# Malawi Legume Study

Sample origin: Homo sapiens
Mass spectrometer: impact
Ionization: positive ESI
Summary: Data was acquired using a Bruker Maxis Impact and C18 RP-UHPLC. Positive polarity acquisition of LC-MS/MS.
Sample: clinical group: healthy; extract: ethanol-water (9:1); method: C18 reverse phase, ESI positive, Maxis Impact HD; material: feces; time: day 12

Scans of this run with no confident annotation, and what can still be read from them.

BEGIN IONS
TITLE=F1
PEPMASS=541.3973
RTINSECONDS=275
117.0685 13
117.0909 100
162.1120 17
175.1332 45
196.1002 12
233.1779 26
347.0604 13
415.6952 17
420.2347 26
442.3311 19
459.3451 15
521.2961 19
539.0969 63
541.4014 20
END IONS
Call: Composition C27H57O10+; not identified further. A better scan would help confirm this. Much of the strong signal is not assigned to this ion.

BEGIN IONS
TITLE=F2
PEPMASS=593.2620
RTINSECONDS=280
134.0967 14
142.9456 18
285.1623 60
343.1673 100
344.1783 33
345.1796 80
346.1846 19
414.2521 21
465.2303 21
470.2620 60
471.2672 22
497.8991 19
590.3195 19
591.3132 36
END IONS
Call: By mass alone: 134.0967 C9H12N+. No formula scored well. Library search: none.

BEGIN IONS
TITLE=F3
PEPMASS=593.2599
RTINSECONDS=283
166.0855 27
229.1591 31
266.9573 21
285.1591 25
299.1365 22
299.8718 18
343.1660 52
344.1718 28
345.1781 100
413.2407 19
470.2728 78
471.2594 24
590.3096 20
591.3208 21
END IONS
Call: No formula scored well. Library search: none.
